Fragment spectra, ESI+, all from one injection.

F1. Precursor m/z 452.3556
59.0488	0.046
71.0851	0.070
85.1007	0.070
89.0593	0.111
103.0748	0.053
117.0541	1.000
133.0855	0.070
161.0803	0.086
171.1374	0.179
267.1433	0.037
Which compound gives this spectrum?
Tentatively CCCCCCCCCCCCOCCOCCOCCOCCOCC(=O)OC or a related isomer (C23H46O7, [M+NH4]+). Class: Carboxylic acids and derivatives. It comes off at 20.4 min.
Ranked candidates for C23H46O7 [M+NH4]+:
- 60% CCCCCCCCCCCCOCCOCCOCCOCCOCC(=O)OC
- 4% CCCCCCCCCCCCOCCOCCOCCOCCOCCC(=O)O
- 36% other
Fragment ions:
- 171.1374 C10H19O2+
- 161.0803 C7H13O4+
- 133.0855 C6H13O3+
- 117.0541 C5H9O3+
- 103.0748 C5H11O2+
- 89.0593 C4H9O2+
- 85.1007 C6H13+
- 71.0851 C5H11+
- 59.0488 C3H7O+

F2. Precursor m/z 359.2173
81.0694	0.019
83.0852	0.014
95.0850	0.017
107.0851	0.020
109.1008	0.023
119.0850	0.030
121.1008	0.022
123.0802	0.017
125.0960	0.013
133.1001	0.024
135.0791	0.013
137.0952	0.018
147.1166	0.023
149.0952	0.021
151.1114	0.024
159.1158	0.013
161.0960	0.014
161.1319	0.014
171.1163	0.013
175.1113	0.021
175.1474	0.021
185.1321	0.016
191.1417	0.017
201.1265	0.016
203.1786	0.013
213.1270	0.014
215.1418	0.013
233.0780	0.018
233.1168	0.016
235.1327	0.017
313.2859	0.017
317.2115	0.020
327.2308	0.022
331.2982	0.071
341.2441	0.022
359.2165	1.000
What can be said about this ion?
Tentative composition C20H32NaO4+. It comes off at 20.3 min.
Fragment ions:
- 359.2165 C20H32NaO4+ precursor
- 235.1327 C14H19O3+
- 233.1168 C14H17O3+
- 233.0780 C11H14NaO4+
- 215.1418 C15H19O+
- 203.1786 C15H23+
- 201.1265 C14H17O+
- 191.1417 C13H19O+
- 185.1321 C14H17+
- 175.1474 C13H19+
- 175.1113 C12H15O+
- 171.1163 C13H15+
- 161.1319 C12H17+
- 161.0960 C11H13O+
- 159.1158 C12H15+
- 151.1114 C10H15O+
- 149.0952 C10H13O+
- 147.1166 C11H15+
- 137.0952 C9H13O+
- 135.0791 C9H11O+
- 133.1001 C10H13+
- 125.0960 C8H13O+
- 123.0802 C8H11O+
- 121.1008 C9H13+
- 119.0850 C9H11+
- 109.1008 C8H13+
- 107.0851 C8H11+
- 95.0850 C7H11+
- 83.0852 C6H11+
- 81.0694 C6H9+

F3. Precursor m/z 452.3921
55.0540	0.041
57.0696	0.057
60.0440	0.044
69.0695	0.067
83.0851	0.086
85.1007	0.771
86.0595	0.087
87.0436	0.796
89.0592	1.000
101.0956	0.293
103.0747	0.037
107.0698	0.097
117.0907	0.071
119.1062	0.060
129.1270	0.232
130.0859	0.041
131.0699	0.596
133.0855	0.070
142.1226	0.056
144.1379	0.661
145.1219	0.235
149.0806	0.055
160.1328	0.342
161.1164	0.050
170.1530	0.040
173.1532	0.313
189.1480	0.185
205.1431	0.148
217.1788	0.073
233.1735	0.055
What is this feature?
Tentative composition C24H54NO6+. This spectrum alone may not be enough to confirm it. It comes off at 21.3 min.
Fragment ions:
- 233.1735 C12H25O4+
- 217.1788 C12H25O3+
- 205.1431 C10H21O4+
- 189.1480 C10H21O3+
- 173.1532 C10H21O2+
- 170.1530 C10H20NO+
- 161.1164 C8H17O3+
- 160.1328 C8H18NO2+
- 149.0806 C6H13O4+
- 145.1219 C8H17O2+
- 131.0699 C6H11O3+
- 129.1270 C8H17O+
- 119.1062 C6H15O2+
- 117.0907 C6H13O2+
- 107.0698 C4H11O3+
- 101.0956 C6H13O+
- 87.0436 C4H7O2+
- 85.1007 C6H13+
- 83.0851 C6H11+
- 69.0695 C5H9+
- 57.0696 C4H9+
- 55.0540 C4H7+

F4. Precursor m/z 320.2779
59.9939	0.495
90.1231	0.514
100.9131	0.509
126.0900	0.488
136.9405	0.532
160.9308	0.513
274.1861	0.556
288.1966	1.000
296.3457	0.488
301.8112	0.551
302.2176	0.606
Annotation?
Ion formula C17H38NO4+; adduct and structure open. This ion alone may not settle the call. It comes off at 20.6 min.

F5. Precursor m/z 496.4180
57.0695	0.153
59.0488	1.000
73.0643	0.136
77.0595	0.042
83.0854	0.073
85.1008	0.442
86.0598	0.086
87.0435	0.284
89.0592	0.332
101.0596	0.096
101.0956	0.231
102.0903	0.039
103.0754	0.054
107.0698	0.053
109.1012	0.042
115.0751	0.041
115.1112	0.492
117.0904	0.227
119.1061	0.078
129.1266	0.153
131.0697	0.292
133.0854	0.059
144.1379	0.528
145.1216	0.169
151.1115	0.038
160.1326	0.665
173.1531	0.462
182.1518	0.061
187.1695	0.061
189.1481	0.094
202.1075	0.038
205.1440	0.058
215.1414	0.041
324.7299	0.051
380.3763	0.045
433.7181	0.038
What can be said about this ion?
Tentative composition C26H58NO7+. This spectrum alone may not be enough to confirm it. It comes off at 21.3 min.
Fragment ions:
- 215.1414 C15H19O+
- 189.1481 C10H21O3+
- 187.1695 C11H23O2+
- 173.1531 C10H21O2+
- 160.1326 C8H18NO2+
- 145.1216 C8H17O2+
- 131.0697 C6H11O3+
- 129.1266 C8H17O+
- 119.1061 C6H15O2+
- 117.0904 C6H13O2+
- 115.1112 C7H15O+
- 115.0751 C6H11O2+
- 109.1012 C8H13+
- 107.0698 C4H11O3+
- 103.0754 C5H11O2+
- 101.0956 C6H13O+
- 101.0596 C5H9O2+
- 87.0435 C4H7O2+
- 85.1008 C6H13+
- 83.0854 C6H11+
- 77.0595 C3H9O2+
- 73.0643 C4H9O+
- 59.0488 C3H7O+
- 57.0695 C4H9+

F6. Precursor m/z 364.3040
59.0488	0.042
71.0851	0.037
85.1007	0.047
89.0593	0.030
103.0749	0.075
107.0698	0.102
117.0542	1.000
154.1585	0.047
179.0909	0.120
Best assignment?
Tentatively methyl 2-[2-(2-dodecoxyethoxy)ethoxy]acetate, CCCCCCCCCCCCOCCOCCOCC(=O)OC or a related isomer (C19H38O5, [M+NH4]+). It comes off at 20.5 min.
Ranked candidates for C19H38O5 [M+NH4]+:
- 54% methyl 2-[2-(2-dodecoxyethoxy)ethoxy]acetate, CCCCCCCCCCCCOCCOCCOCC(=O)OC
- 46% other
Fragment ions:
- 179.0909 C7H15O5+
- 154.1585 C10H20N+
- 117.0542 C5H9O3+
- 107.0698 C4H11O3+
- 103.0749 C5H11O2+
- 85.1007 C6H13+
- 59.0488 C3H7O+

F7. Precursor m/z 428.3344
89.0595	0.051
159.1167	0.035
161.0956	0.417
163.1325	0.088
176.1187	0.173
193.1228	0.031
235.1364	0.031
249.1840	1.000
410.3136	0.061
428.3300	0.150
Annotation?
Fragments with one fitting formula: 163.1325 C8H19O3+, 89.0595 C4H9O2+. Formula candidates: C24H46NO5+ (score 0.47, explains 53%). It comes off at 20.9 min.

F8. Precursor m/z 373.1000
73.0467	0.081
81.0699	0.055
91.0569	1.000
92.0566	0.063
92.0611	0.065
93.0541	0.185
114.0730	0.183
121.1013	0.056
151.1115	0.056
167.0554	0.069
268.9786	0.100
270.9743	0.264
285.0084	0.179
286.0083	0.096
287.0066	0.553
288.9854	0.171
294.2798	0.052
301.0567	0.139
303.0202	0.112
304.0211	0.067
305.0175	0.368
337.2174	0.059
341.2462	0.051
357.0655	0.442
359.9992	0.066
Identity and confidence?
Fragments with one fitting formula: 167.0554 C6H7N4O2+, 151.1115 C10H15O+, 93.0541 C3H9O3+, 81.0699 C6H9+. It comes off at 20.9 min.

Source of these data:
Source given for the study: environmental samples
Mass spectrometer: LTQ Orbitrap Elite
Study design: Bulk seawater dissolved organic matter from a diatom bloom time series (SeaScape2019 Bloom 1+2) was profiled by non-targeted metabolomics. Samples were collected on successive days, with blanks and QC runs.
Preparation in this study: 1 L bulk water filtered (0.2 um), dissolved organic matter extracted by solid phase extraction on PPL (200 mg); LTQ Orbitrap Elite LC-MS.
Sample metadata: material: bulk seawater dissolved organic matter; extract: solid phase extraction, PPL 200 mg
Dataset: IIN - SeaScape2019 Bloom1+2 Bulk Water Community Metabolome (DOM)
MassIVE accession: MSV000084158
